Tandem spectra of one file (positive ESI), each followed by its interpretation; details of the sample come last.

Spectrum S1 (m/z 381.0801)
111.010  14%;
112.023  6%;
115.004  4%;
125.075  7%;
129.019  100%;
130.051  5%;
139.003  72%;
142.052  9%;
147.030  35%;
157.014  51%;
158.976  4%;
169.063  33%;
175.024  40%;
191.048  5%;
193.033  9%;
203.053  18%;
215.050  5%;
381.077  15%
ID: Tentative composition C15H18NaO10+. A better scan would help confirm this. Retention 18 s.

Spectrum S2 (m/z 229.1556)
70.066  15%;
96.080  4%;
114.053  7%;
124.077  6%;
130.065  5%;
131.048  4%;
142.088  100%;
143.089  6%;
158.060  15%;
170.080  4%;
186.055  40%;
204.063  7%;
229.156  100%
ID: [M]+ of C11H21N2O3; best candidate, uncertain: Tmap, CC(C(=O)N1CCCC1C(=O)[O-])[N+](C)(C)C. A better scan would help confirm this. Retention 24 s.
Ranked candidates for C11H20N2O3 [M]+: 65% Tmap, CC(C(=O)N1CCCC1C(=O)[O-])[N+](C)(C)C; 35% something else

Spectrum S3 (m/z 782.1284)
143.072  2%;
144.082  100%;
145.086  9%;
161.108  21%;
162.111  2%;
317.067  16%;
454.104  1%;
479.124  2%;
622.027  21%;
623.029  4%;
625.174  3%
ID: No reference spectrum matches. Formula: undetermined. Low-mass fragments fit 161.108 C10H13N2+, 144.082 C10H10N+. Retention 76 s.

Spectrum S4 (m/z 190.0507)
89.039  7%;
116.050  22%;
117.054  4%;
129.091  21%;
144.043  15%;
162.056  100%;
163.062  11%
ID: Fragments: 162.056 C9H8NO2+, 116.050 C8H6N+, 89.039 C7H5+. Likely Kynurenic acid, O=C(O)c1cc(=O)c2ccccc2[nH]1 (C10H7NO3, [M+H]+). Likely class: Quinolines and derivatives. Retention 81 s.
Ranked candidates for C10H7NO3 [M+H]+: 78% Kynurenic acid, O=C(O)c1cc(=O)c2ccccc2[nH]1; 5% 8-hydroxy-2-quinolinecarboxylic acid, O=C(O)c1ccc2cccc(O)c2n1; 17% something else

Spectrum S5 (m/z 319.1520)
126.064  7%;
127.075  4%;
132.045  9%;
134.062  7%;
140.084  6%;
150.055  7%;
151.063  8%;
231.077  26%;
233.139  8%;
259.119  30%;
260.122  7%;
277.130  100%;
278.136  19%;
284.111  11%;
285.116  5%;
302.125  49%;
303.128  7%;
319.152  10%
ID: Tentative composition C14H19N6O3+. Retention 122 s.

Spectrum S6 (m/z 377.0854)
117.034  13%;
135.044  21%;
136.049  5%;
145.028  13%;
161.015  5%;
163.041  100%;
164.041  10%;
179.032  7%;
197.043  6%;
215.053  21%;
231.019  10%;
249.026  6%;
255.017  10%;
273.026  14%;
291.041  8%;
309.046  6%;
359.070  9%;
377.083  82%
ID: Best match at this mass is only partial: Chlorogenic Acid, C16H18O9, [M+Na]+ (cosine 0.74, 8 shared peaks). Ranked ion formulas (unconfirmed): C14H21N2O6S2+ (90% of fragment height). Retention 131 s.

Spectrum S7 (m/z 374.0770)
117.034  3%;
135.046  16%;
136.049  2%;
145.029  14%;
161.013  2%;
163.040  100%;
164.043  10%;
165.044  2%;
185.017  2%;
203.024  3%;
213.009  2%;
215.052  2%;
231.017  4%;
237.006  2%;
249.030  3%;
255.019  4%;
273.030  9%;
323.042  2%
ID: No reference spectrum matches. Formula: undetermined. Retention 131 s.

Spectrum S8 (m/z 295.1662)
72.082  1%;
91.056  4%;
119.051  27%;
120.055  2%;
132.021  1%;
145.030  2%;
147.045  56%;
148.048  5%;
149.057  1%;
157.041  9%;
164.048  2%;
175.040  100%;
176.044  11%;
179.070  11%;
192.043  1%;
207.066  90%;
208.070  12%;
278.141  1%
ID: Ion formula C15H23N2O4+; adduct and structure open. Retention 170 s.

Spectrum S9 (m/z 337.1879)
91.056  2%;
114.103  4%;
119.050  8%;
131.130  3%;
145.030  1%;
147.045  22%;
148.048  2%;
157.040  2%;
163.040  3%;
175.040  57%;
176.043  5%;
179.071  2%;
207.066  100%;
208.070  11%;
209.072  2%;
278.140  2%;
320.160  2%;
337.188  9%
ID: [M+H]+ of C16H24N4O4; best candidate, uncertain: Sinapoylagmatine, COc1cc(C=CC(=O)NCCCCN=C(N)N)cc(OC)c1O. Retention 200 s.
Ranked candidates for C16H24N4O4 [M+H]+: 66% Sinapoylagmatine, COc1cc(C=CC(=O)NCCCCN=C(N)N)cc(OC)c1O; 34% something else

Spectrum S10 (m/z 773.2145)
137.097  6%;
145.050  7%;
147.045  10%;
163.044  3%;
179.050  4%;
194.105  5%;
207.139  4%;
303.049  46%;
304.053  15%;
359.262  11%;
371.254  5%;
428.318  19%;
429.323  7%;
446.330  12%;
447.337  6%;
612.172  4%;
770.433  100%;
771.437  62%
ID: Peaks explained: 359.262 C23H35O3+, 147.045 C9H7O2+, 145.050 C6H9O4+, 137.097 C9H13O+. Tentative composition C33H41O21+. Much of the strong signal is not assigned to this ion. Retention 205 s.

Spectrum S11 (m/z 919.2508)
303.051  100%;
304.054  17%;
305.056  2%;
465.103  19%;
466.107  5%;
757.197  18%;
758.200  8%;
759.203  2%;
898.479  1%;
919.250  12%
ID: Tentatively Delphinidin-3-coumaroyl rutinoside-5-glucoside, CC1OC(OCC2OC(Oc3cc4c(OC5OC(CO)C(O)C(O)C5O)cc(O)cc4[o+]c3-c3cc(O)c(O)c(O)c3)C(O)C(O)C2O)C(O)C(O)C1OC(=O)C=Cc1ccc(O)cc1 or a related isomer (C42H47O23, [M]+). Retention 213 s.
Ranked candidates for C42H47O23 [M]+: 54% Delphinidin-3-coumaroyl rutinoside-5-glucoside, CC1OC(OCC2OC(Oc3cc4c(OC5OC(CO)C(O)C(O)C5O)cc(O)cc4[o+]c3-c3cc(O)c(O)c(O)c3)C(O)C(O)C2O)C(O)C(O)C1OC(=O)C=Cc1ccc(O)cc1; 4% CC1OC(OCC2OC(Oc3cc4c(OC5OC(CO)C(O)C(O)C5O)cc(O)cc4[o+]c3-c3cc(O)c(O)c(O)c3)C(O)C(O)C2O)C(O)C(OC(=O)C=Cc2ccc(O)cc2)C1O; 42% something else

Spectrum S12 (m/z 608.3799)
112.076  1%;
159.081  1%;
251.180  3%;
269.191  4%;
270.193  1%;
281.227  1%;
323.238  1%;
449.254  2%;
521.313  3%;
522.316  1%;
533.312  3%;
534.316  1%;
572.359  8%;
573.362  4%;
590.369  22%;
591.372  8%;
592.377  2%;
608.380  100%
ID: Tentative composition C33H54NO9+. Retention 231 s.

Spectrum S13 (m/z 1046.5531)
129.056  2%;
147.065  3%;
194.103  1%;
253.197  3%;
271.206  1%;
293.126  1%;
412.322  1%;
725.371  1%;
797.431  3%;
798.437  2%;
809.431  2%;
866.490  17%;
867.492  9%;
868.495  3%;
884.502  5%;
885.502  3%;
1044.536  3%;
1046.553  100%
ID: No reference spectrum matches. Formula: undetermined. Losses from the precursor: C6H10O5 to 884.502, C6H12O6 to 866.490. Retention 240 s.

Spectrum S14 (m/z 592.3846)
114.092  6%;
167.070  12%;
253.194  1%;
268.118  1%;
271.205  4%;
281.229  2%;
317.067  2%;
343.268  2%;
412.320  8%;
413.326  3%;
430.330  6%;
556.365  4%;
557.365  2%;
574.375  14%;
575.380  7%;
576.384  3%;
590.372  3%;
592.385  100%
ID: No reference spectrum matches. Ranked ion formulas (unconfirmed): C31H55NNaO8+ (85% of fragment height). The first would be C31H55NO8 as [M+Na]+. Losses from the precursor: H2O to 574.375, 2 H2O to 556.365, C6H12O6 to 412.320. Low-mass fragments fit 114.092 C6H12NO+. Retention 246 s.

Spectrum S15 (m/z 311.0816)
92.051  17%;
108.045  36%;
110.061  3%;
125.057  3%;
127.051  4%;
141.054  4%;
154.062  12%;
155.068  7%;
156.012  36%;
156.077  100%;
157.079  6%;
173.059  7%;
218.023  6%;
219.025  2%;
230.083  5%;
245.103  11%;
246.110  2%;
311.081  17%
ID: Fragment formulas: 156.077 C6H10N3O2+, 156.012 C6H6NO2S+, 108.045 C6H6NO+, 92.051 C6H6N+. Likely Sulfadimethoxine, COc1cc(NS(=O)(=O)c2ccc(N)cc2)nc(OC)n1 (C12H14N4O4S, [M+H]+). Likely class: Benzene and substituted derivatives. Retention 261 s.
Ranked candidates for C12H14N4O4S [M+H]+: 78% Sulfadimethoxine, COc1cc(NS(=O)(=O)c2ccc(N)cc2)nc(OC)n1; 9% sulphamoprine, COc1cc(OC)nc(NS(=O)(=O)c2ccc(N)cc2)n1; 5% Sulfadoxine, COc1ncnc(NS(=O)(=O)c2ccc(N)cc2)c1OC; 8% something else

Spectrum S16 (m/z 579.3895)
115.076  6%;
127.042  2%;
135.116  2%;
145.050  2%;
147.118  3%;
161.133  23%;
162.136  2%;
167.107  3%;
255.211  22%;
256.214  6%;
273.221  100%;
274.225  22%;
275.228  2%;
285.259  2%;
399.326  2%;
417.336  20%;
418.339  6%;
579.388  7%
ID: Peaks explained: 417.336 C27H45O3+, 273.221 C19H29O+, 255.211 C19H27+, 161.133 C12H17+. [M+H]+ of C33H54O8; probably Timosaponin a1, CC1CCC2(OC1)OC1CC3C4CCC5CC(OC6OC(CO)C(O)C(O)C6O)CCC5(C)C4CCC3(C)C1C2C or a near isomer. Retention 270 s.
Ranked candidates: 20% Timosaponin a1, CC1CCC2(OC1)OC1CC3C4CCC5CC(OC6OC(CO)C(O)C(O)C6O)CCC5(C)C4CCC3(C)C1C2C as [M+H]+; 7% Asparagoside B, CC(CCC1(O)OC2CC3C4CCC5CC(O)CCC5(C)C4CCC3(C)C2C1C)COC1OC(CO)C(O)C(O)C1O as [M+H-H2O]+; 73% something else

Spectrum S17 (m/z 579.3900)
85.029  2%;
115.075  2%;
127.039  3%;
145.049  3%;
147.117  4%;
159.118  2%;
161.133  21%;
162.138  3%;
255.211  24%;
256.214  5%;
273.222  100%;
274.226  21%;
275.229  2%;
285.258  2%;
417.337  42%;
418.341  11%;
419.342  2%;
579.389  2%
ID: [M+H]+ of C33H54O8; probably Timosaponin a1, CC1CCC2(OC1)OC1CC3C4CCC5CC(OC6OC(CO)C(O)C(O)C6O)CCC5(C)C4CCC3(C)C1C2C or a near isomer. Retention 302 s.
Ranked candidates: 20% Timosaponin a1, CC1CCC2(OC1)OC1CC3C4CCC5CC(OC6OC(CO)C(O)C(O)C6O)CCC5(C)C4CCC3(C)C1C2C as [M+H]+; 7% Asparagoside B, CC(CCC1(O)OC2CC3C4CCC5CC(O)CCC5(C)C4CCC3(C)C2C1C)COC1OC(CO)C(O)C(O)C1O as [M+H-H2O]+; 73% something else

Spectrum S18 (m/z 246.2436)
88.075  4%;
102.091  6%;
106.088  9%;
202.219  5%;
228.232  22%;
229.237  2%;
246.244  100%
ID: Ion formula C14H32NO2+; adduct and structure open. A better scan would help confirm this. Retention 303 s.

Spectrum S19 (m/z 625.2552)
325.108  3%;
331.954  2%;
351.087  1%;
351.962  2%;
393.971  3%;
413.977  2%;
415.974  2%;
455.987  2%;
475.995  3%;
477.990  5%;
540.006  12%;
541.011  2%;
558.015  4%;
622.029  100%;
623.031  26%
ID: Tentative composition C36H37N2O8+. Much of the strong signal is not assigned to this ion. Retention 319 s.

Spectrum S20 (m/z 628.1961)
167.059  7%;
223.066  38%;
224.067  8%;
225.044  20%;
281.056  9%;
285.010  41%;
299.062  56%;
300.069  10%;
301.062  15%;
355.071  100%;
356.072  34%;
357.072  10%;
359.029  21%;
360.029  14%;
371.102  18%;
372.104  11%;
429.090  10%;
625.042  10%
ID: Reads as siloxane background ion. Retention 571 s.

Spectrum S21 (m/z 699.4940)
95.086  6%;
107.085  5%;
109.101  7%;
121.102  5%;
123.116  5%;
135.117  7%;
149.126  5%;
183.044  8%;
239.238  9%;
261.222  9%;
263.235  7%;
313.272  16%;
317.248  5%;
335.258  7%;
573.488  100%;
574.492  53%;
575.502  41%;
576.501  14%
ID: Fragments: 261.222 C18H29O+, 239.238 C16H31O+, 183.044 C12H7O2+. Ion formula C39H72O8P+; adduct and structure open. Retention 589 s.

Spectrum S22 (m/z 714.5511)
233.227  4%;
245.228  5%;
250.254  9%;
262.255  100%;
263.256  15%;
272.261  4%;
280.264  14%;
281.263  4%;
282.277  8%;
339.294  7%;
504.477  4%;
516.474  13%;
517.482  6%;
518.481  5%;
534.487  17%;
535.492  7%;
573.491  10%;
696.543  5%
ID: A weak lead: HexCer 34:2;O3, C40H75NO9, [M+H]+. Retention 596 s.

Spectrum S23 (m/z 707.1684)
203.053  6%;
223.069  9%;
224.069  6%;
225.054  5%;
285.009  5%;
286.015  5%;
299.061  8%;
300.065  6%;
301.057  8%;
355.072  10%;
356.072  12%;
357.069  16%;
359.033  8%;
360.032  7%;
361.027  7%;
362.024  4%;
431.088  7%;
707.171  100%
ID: Reads as siloxane background ion. A better scan would help confirm this. Retention 602 s.

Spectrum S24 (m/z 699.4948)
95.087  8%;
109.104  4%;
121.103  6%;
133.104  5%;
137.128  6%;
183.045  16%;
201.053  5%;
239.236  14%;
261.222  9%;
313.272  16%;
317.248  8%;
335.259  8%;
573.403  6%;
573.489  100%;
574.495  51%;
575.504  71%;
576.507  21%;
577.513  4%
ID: Peaks explained: 575.504 C37H67O4+, 573.489 C37H65O4+, 261.222 C18H29O+, 183.045 C12H7O2+. Tentatively CCC=CCC=CCC=CCCCCCCCC(=O)OC(COC(=O)CCCCCCCCCCCCCCC)COP(=O)(O)OCC or a related isomer (C39H71O8P, [M+H]+). Retention 624 s.
Ranked candidates for C39H71O8P [M+H]+: 65% CCC=CCC=CCC=CCCCCCCCC(=O)OC(COC(=O)CCCCCCCCCCCCCCC)COP(=O)(O)OCC; 35% something else

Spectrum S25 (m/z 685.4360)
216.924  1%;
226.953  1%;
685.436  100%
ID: Tentative composition C42H63NaO4P+. Another ion of the same compound would help confirm this. Retention 706 s.

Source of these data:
Source given for the study: food metagenome
Instrument: maXis
Method: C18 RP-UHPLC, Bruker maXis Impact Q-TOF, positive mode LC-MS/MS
Material: food and beverage
Extract: ethanol
Dataset: Global Foodomics dataset 3500
Tags: food
